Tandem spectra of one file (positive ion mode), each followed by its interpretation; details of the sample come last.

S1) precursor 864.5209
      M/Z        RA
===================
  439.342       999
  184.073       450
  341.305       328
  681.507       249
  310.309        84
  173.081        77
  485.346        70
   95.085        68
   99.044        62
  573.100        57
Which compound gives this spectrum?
Low-mass fragments fit 95.085 C7H11+. Formula: undetermined. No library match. Elutes at 39.2 min.

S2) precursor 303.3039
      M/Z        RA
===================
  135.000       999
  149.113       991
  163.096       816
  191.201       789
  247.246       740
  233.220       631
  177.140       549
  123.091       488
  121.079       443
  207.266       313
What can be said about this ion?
The ion is C22H39+. A better scan would help confirm this. Much of the strong signal is not assigned to this ion. Elutes at 37.5 min.

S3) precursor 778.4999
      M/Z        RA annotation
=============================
  184.073       999 C5H15NO4P+
  778.501       519 C43H73NO9P+ precursor
  340.227       500 C22H30NO2+
  341.305       416 C21H41O3+
  396.194       372
  230.117       332 C14H16NO2+
  512.241       308 C25H39NO8P+
  358.238       261 C22H32NO3+
  438.204       221 C22H33NO6P+
  298.217       210 C20H28NO+
Best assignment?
Ion formula probably C43H73NO9P+. Estimated probability 0.74. Elutes at 34.3 min.

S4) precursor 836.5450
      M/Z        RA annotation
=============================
  184.073       999 C5H15NO4P+
  695.482       109
  185.077       104
  651.535       104
  653.471        97
  341.303        65 C21H41O3+
  653.601        55
  207.998        49
  778.501        48 C43H73NO9P+ loss of C3H6O
  186.077        45
What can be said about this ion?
Tentatively CCCc1oc(CCCCCCCCC(=O)OCC(COP(=O)([O-])OCC[N+](C)(C)C)OC(=O)CCCC=CCC=CCC=CCC=CCCCCCO)c(C)c1C or a related isomer (C46H78NO10P, [M+H]+). Likely class: Glycerophospholipids. Estimated probability 0.51. Elutes at 35.8 min.

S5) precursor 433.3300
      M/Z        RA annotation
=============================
  149.023       999 C8H5O3+
   98.984       499
  208.954        66
  210.950        59
  171.218        50
  104.066        47
  332.028        44
  117.841        42
  161.840        41
  225.839        41
What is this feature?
Ion formula probably C27H45O4+. Estimated probability 0.58. Elutes at 40.2 min.
Possible structures for C27H44O4 [M+H]+ (probability): 2-O-decyl 1-O-nonyl benzene-1,2-dicarboxylate, CCCCCCCCCCOC(=O)c1ccccc1C(=O)OCCCCCCCCC: 16%; other: 84%

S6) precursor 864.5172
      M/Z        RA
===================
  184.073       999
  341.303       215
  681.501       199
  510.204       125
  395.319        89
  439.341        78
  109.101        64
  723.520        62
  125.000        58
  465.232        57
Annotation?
Low-mass fragments fit 109.101 C8H13+. Formula: undetermined. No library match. Elutes at 34.8 min.

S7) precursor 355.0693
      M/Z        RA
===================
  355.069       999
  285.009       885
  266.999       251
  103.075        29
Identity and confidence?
Likely siloxane background ion. Estimated probability 0.95. Elutes at 40.3 min.

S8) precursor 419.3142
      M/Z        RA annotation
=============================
  149.023       999 C8H5O3+
  366.008        37
  175.787        34
  236.080        34
  377.910        31
  198.778        31
What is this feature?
C26H43O4+; most likely C26H42O4 as [M+H]+. No structure assigned. Estimated probability 0.70. Elutes at 40.1 min.
Possible structures for C26H42O4 [M+H]+ (probability): Diisononyl phthalate, CC(C)CCCCCCOC(=O)c1ccccc1C(=O)OCCCCCCC(C)C: 30%; Octyl decyl phthalate, CCCCCCCCCCOC(=O)c1ccccc1C(=O)OCCCCCCCC: 6%; 2-O-(5-methylhexyl) 1-O-undecyl benzene-1,2-dicarboxylate, CCCCCCCCCCCOC(=O)c1ccccc1C(=O)OCCCCC(C)C: 5%; 1-O-dodecyl 2-O-(4-methylpentyl) benzene-1,2-dicarboxylate, CCCCCCCCCCCCOC(=O)c1ccccc1C(=O)OCCCC(C)C: 4%; 2-O-butan-2-yl 1-O-tetradecyl benzene-1,2-dicarboxylate, CCCCCCCCCCCCCCOC(=O)c1ccccc1C(=O)OC(C)CC: 4%; other: 51%

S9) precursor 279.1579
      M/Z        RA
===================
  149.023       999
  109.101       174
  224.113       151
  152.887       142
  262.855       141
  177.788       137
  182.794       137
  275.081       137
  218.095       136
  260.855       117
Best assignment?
C16H23O4+; most likely C16H22O4 as [M+H]+. No structure assigned. Elutes at 40.1 min.

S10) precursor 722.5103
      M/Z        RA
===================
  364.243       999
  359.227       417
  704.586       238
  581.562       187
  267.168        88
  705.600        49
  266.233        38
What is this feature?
The ion is C41H73NO7P+. A better scan would help confirm this. Elutes at 41.7 min.

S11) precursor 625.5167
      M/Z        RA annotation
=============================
  341.305       999 C21H41O3+
  625.518       762 C41H69O4+ precursor
  267.211       469 C20H27+
   95.085       323  C7H11+
  117.070       287   C9H9+
  285.221       254 C20H29O+
  105.070       239   C8H9+
  159.117       235 C12H15+
  173.132       225 C13H17+
  183.116       224 C14H15+
What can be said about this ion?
C41H69O4+; most likely C41H70O5 as [M+H-H2O]+. No structure assigned. Estimated probability 0.82. Elutes at 38.9 min.

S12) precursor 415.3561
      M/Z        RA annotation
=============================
  415.356       999 C28H47O2+ precursor
  149.132       243 C11H17+
  163.148       163 C12H19+
  205.195       117 C15H25+
  135.116       107 C10H15+
  303.146       103
  397.341        97
  141.091        93 C8H13O2+
  191.180        84 C14H23+
  287.273        69 C21H35+ loss of C7H12O2
What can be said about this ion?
The ion is C28H47O2+. A better scan would help confirm this. Estimated probability 0.96. Elutes at 34.2 min.

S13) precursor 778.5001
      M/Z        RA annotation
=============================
  778.502       999 C43H73NO9P+ precursor
  341.305       297 C21H41O3+
  512.241       282 C25H39NO8P+
  340.227       280 C22H30NO2+
  184.073       203 C5H15NO4P+
  760.492       165 C43H71NO8P+ loss of H2O
  438.204       116 C22H33NO6P+
  358.238       105 C22H32NO3+
  494.230        94 C25H37NO7P+
  680.519        85
Annotation?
Ion formula probably C43H73NO9P+. Estimated probability 0.74. Elutes at 35.3 min.

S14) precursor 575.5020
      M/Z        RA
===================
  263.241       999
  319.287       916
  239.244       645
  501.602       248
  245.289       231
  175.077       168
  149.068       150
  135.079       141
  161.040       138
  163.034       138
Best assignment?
Ion formula probably C37H67O4+. Much of the strong signal is not assigned to this ion. Elutes at 43.1 min.

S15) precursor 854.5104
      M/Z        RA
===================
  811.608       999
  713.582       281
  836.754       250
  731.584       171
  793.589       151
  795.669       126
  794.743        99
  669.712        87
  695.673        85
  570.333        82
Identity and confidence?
Ion formula probably C43H78NNaO12P+. This ion alone may not settle the call. Much of the strong signal is not assigned to this ion. Elutes at 36.4 min.

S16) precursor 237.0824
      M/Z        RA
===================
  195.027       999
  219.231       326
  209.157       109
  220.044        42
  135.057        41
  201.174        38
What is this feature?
Reads as calcium adduct ion (CaC8H21O3S+). A better scan would help confirm this. Estimated probability 0.91. Elutes at 34.0 min.

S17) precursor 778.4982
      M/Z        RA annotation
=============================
  778.501       999 C43H73NO9P+ precursor
  184.073       560 C5H15NO4P+
  340.226       381 C22H30NO2+
  341.304       285 C21H41O3+
  512.241       264 C25H39NO8P+
  396.193       232
  438.203       133 C22H33NO6P+
  340.167       132 C17H27NO4P+
  760.490       127 C43H71NO8P+ loss of H2O
  230.118       104 C14H16NO2+
What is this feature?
Ion formula probably C43H73NO9P+. Estimated probability 0.74. Elutes at 33.3 min.

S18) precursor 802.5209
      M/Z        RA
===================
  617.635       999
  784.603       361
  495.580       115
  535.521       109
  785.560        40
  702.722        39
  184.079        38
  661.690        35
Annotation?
The ion is C42H77NO11P+. A better scan would help confirm this. Much of the strong signal is not assigned to this ion. Elutes at 34.3 min.

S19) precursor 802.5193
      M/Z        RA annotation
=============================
  184.073       999 C5H15NO4P+
  617.513       989 C39H69O5+ loss of C3H8NO6P
  535.436       348 C33H59O5+
  277.216       130 C18H29O2+
  341.304        84 C21H41O3+
  185.077        77
  495.405        72 C30H55O5+
  170.117        70 C9H16NO2+
  661.479        68 C36H70O8P+ loss of C6H7NO3
  151.112        65 C10H15O+
Best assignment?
Likely the lipid PS 36:3;O (C42H76NO11P, [M+H]+). Estimated probability 0.88. Elutes at 33.2 min.

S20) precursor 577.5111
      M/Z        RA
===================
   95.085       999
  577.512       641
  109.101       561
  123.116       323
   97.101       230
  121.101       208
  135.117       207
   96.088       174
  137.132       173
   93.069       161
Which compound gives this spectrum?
Low-mass fragments fit 137.132 C10H17+, 135.117 C10H15+, 123.116 C9H15+, 121.101 C9H13+, 109.101 C8H13+, 97.101 C7H13+, 95.085 C7H11+, 93.069 C7H9+. Formula: undetermined. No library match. Elutes at 42.9 min.

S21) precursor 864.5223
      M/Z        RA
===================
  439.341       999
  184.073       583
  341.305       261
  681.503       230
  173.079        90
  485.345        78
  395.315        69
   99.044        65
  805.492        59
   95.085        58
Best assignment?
Low-mass fragments fit 95.085 C7H11+. Formula: undetermined. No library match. Elutes at 36.1 min.

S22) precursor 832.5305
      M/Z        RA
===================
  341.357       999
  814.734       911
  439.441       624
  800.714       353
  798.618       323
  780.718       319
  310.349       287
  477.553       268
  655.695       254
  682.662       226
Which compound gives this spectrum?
Ion formula probably C43H79NO12P+. A better scan would help confirm this. Much of the strong signal is not assigned to this ion. Elutes at 36.2 min.

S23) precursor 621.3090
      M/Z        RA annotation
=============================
  565.284       999 C30H47O6P2+ loss of C3H4O
  509.269       459
  335.151       179
  271.186       146
  433.164        81
  241.158        79 C17H21O+
  453.129        64
  279.104        63
  215.065        46
Which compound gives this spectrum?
C33H51O7P2+; most likely C33H50O7P2 as [M+H]+. No structure assigned. A better scan would help confirm this. Estimated probability 0.89. Elutes at 36.6 min.
Possible structures for C33H50O7P2 [M+H]+ (probability): CC(C)(C)c1ccc(OP2OCC3(CO2)COP(=O)(Oc2ccc(C(C)(C)C)cc2C(C)(C)C)OC3)c(C(C)(C)C)c1: 29%; CC(C)(C)c1ccc(OP2(=O)OCC3(CO2)COP(=O)(c2ccc(C(C)(C)C)cc2C(C)(C)C)OC3)c(C(C)(C)C)c1 (in silico): 3%; other: 68%

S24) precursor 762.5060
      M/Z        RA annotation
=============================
  184.073       999
  762.506       238 C41H74NNaO8P+ precursor
  185.077       135
  186.077        52
  494.229        50 C23H38NNaO7P+
Identity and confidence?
Ion formula probably C41H74NNaO8P+. Estimated probability 0.78. Elutes at 38.2 min.

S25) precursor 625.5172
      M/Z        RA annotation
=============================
  341.305       999 C21H41O3+
  625.519       531 C41H69O4+ precursor
  285.222       314 C20H29O+
  267.210       271 C20H27+
   95.085       143  C7H11+
  109.101       116  C8H13+
  169.101       111 C13H13+
  487.361       109
  131.085       104 C10H11+
  159.116        90 C12H15+
What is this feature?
Ion formula probably C41H69O4+. Estimated probability 0.58. Elutes at 33.9 min.

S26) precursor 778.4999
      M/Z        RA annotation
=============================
  778.501       999 C43H73NO9P+ precursor
  184.073       945 C5H15NO4P+
  341.304       331 C21H41O3+
  512.241       296 C25H39NO8P+
  340.227       262 C22H30NO2+
  760.490       222 C43H71NO8P+ loss of H2O
  438.204       159 C22H33NO6P+
  185.077       143
  494.230       135 C25H37NO7P+
  420.193       124 C22H31NO5P+
What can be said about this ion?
Ion formula probably C43H73NO9P+. Estimated probability 0.74. Elutes at 37.9 min.

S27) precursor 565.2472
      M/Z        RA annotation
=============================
  223.052       999 C11H12O3P+
  279.114       489 C15H20O3P+
  271.206       364 C19H27O+
  215.143       326 C15H19O+
  453.122       271 C21H27O7P2+ loss of C8H16
  509.185       207 C25H35O7P2+ loss of C4H8
  159.080       152 C11H11O+
  397.060       138 C17H19O7P2+ loss of C12H24
  241.062       130 C11H14O4P+
  377.091        96 C15H23O7P2+ loss of C14H20
Best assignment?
Ion formula probably C29H43O7P2+. Estimated probability 0.58. Elutes at 36.7 min.

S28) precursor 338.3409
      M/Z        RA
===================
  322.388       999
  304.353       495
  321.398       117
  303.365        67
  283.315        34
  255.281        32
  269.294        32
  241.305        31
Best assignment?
Ion formula probably C22H44NO+. A better scan would help confirm this. Much of the strong signal is not assigned to this ion. Elutes at 37.1 min.

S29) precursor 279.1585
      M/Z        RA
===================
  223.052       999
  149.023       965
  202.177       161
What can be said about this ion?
C16H23O4+; most likely C16H22O4 as [M+H]+. No structure assigned. Elutes at 37.1 min.

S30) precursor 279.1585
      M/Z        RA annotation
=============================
  149.023       999 C8H5O3+ loss of C8H18O
   95.084       220
  250.034       173
Identity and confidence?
C16H23O4+; most likely C16H22O4 as [M+H]+. No structure assigned. Estimated probability 0.78. Elutes at 35.8 min.
Possible structures for C16H22O4 [M+H]+ (probability): Diisobutyl phthalate, CC(C)COC(=O)c1ccccc1C(=O)OCC(C)C: 27%; Octyl hydrogen phthalate, CCCCCCCCOC(=O)c1ccccc1C(=O)O: 7%; Dibutyl phthalate, CCCCOC(=O)c1ccccc1C(=O)OCCCC: 6%; other: 60%

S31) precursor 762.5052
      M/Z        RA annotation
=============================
  184.073       999 C5H15NO4P+
  185.077       138
  762.507       118 C43H73NO8P+ precursor
  494.230        74 C25H37NO7P+
  186.077        46
  125.000        30
Identity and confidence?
Ion formula probably C43H73NO8P+. Estimated probability 0.58. Elutes at 40.0 min.

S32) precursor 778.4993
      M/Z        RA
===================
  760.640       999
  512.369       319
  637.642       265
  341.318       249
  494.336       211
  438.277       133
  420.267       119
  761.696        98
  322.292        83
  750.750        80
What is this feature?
Ion formula probably C43H73NO9P+. A better scan would help confirm this. Much of the strong signal is not assigned to this ion. Elutes at 36.4 min.

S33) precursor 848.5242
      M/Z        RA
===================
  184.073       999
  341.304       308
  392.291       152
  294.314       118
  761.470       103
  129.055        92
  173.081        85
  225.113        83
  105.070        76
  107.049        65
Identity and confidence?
Low-mass fragments fit 129.055 C6H9O3+, 105.070 C8H9+. Formula: undetermined. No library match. Elutes at 33.6 min.

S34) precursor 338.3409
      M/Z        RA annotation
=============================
  304.308       999
  322.318       825
  338.342       557 C22H44NO+ precursor
   97.101       297  C7H13+
  114.091       286 C6H12NO+
  128.107       221 C7H14NO+
  111.117       203  C8H15+
   95.085       188  C7H11+
  136.120       176
  112.120       165
What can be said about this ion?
The ion is C22H44NO+. Estimated probability 0.92. Elutes at 37.1 min.

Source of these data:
Species: Papio anubis
MS platform: LTQ Orbitrap Velos (Thermo Scientific)
Material: fetal cardiac tissue
Project: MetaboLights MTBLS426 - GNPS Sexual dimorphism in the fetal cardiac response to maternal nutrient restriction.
Tags: Papio anubis
Accession: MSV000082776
